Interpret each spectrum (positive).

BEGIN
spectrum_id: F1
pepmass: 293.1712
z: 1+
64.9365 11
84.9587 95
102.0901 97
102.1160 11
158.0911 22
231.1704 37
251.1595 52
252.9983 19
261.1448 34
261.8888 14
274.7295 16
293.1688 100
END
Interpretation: Mass differences fit CH4O to 261.1448, C2H2O to 251.1595. RT 15.3 min.

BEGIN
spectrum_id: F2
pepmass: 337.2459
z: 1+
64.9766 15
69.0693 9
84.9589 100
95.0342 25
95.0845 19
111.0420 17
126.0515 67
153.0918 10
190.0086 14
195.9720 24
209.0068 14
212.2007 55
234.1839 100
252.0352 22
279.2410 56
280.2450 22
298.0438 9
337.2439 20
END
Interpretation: By mass alone: 95.0845 C7H11+, 69.0693 C5H9+. RT 15.5 min.

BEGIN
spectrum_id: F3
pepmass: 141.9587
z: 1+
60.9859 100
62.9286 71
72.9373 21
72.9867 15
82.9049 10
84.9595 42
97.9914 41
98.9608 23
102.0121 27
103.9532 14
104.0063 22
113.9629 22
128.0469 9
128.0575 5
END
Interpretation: Reads as inorganic or metal-containing ion. (p = 0.80). RT 15.3 min.

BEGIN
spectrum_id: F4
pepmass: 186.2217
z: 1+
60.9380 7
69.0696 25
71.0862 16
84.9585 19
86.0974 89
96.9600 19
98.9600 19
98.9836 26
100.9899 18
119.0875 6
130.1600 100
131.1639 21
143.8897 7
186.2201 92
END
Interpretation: Best ion formula, uncertain: C12H28N+. RT 15.0 min.

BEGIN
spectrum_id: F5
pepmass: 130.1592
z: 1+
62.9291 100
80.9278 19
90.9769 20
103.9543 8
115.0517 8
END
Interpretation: Best ion formula, uncertain: C8H20N+. Much of the strong signal is not assigned to this ion. RT 15.3 min.

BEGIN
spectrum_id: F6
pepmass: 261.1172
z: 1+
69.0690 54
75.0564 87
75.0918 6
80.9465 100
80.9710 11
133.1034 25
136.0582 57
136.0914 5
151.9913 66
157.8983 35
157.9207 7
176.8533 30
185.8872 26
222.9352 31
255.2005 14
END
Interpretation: By mass alone: 75.0918 C3H11N2+. RT 15.3 min.

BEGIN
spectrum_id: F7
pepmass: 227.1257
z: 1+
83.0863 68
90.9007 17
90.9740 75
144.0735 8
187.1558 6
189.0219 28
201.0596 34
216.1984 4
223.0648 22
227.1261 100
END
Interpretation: Best ion formula, uncertain: C10H20NaO4+. This ion alone may not settle the call. RT 15.1 min.

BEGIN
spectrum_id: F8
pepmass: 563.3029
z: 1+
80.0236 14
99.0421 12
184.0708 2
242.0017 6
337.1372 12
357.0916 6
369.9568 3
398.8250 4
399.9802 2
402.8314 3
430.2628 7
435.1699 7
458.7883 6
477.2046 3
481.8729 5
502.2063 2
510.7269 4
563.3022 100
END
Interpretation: Best ion formula, uncertain: C25H48NaO12+. This ion alone may not settle the call. RT 15.0 min.

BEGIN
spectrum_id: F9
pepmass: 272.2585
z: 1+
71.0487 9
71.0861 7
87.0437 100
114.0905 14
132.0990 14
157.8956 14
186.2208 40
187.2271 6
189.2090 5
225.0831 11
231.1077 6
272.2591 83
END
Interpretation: Likely 3-carboxypropyl-decyl-dimethylazanium, CCCCCCCCCC[N+](C)(C)CCCC(=O)O or a close isomer (C16H34NO2, [M]+). Likely class: Fatty Acyls. (p = 0.74). RT 15.1 min.
Ranked candidates for C16H34NO2 [M]+: 3-carboxypropyl-decyl-dimethylazanium, CCCCCCCCCC[N+](C)(C)CCCC(=O)O (74%); other (26%)

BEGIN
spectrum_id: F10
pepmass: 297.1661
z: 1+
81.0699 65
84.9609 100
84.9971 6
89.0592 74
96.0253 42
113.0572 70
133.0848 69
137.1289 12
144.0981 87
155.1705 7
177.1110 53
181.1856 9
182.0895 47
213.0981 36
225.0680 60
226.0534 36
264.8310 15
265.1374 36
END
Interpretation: Best ion formula, uncertain: C14H26NaO5+. Much of the strong signal is not assigned to this ion. RT 14.9 min.

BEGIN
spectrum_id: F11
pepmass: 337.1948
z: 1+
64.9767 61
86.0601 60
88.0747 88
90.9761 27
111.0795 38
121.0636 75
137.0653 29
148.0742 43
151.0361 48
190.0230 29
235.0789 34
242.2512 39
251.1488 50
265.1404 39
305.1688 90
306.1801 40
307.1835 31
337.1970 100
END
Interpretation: Mass differences fit CH2O to 307.1835, CH4O to 305.1688. By mass alone: 88.0747 C4H10NO+, 86.0601 C4H8NO+. RT 14.9 min.

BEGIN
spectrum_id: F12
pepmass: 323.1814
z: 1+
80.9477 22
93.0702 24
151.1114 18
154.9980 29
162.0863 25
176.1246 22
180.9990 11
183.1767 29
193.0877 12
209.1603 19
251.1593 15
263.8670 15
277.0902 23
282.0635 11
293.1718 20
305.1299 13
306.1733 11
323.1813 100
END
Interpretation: Mass differences fit CH2O to 293.1718. By mass alone: 93.0702 C7H9+. RT 15.4 min.

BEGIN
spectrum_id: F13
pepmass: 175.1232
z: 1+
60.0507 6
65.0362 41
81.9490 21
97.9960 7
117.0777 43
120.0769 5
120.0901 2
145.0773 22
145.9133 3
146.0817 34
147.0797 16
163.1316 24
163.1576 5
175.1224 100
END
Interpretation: The ion is C11H15N2+. A better scan would help confirm this. Much of the strong signal is not assigned to this ion. RT 15.1 min.

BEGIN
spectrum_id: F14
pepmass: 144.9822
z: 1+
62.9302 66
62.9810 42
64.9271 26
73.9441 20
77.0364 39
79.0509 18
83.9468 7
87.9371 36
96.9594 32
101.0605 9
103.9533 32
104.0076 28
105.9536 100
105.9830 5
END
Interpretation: Reads as inorganic or metal-containing ion. (p = 0.65). RT 15.0 min.

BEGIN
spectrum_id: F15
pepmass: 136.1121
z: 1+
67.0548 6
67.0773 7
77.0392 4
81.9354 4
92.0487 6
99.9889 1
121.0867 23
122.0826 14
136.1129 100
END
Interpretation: The ion is C9H14N+. RT 15.0 min.

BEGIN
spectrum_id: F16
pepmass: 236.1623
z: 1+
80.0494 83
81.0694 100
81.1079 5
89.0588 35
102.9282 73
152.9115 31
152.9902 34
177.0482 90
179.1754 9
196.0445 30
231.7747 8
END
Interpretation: By mass alone: 89.0588 C4H9O2+, 81.0694 C6H9+. Possible markers: 89.0588 (polyethylene glycol unit). RT 14.9 min.

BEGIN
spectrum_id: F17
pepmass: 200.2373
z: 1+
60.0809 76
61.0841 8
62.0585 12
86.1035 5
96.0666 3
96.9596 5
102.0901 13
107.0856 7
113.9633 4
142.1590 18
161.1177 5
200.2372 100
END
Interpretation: The ion is C13H30N+. Likely class: Organonitrogen compounds. A better scan would help confirm this. (p = 0.98). RT 15.5 min.
Ranked candidates for C13H30N [M]+: decyltrimethylammonium ion, CCCCCCCCCC[N+](C)(C)C (46%); other (54%)

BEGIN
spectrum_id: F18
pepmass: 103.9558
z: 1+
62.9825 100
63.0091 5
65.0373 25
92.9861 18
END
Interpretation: Reads as inorganic or metal-containing ion. (p = 0.80). RT 15.1 min.

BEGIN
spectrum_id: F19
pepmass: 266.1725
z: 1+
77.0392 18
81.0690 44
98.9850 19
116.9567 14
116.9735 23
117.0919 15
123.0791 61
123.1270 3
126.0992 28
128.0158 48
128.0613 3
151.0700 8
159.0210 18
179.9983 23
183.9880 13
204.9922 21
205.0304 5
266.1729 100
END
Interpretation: The ion is C13H25NNaO3+. This ion alone may not settle the call. RT 15.5 min.

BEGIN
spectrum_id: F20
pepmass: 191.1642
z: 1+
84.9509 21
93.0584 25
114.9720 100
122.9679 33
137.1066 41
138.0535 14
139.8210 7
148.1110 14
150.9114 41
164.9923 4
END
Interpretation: By mass alone: 148.1110 C10H14N+. RT 15.3 min.

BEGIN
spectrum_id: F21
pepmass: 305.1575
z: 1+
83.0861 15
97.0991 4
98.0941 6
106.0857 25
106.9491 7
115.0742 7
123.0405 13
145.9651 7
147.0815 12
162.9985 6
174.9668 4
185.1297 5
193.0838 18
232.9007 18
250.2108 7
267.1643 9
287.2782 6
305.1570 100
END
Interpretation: By mass alone: 106.0857 C4H12NO2+, 83.0861 C6H11+. RT 15.0 min.

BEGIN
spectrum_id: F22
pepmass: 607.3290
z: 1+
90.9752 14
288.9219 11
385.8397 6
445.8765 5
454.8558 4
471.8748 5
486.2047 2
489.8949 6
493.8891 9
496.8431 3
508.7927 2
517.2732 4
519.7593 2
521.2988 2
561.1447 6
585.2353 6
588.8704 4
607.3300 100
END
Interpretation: Best ion formula, uncertain: C27H52NaO13+. This ion alone may not settle the call. RT 15.2 min.

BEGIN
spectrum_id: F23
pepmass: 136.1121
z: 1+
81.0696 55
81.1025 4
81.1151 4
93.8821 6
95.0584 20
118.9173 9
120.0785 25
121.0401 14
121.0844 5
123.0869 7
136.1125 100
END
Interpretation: The ion is C9H14N+. RT 15.5 min.

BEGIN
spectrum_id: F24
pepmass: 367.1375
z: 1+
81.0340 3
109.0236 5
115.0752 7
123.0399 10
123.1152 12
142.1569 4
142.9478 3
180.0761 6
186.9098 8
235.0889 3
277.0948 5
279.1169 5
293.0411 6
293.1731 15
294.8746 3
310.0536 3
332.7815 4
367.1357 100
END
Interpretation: By mass alone: 81.0340 C5H5O+. RT 14.9 min.

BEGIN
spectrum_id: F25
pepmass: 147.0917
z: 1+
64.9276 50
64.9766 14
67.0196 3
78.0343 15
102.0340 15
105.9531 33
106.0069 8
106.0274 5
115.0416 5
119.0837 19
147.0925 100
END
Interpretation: Best ion formula, uncertain: C9H11N2+. RT 15.0 min.

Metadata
Organism or sample type: Homo sapiens
Mass spectrometer: 6540 Q-TOF LC/MS
Sample metadata: time: 16 h; treatment: anti-CD3/CD28 antibodies; material: MAIT cells (CD161+ TCR Va7.2+), intracellular extract
Title: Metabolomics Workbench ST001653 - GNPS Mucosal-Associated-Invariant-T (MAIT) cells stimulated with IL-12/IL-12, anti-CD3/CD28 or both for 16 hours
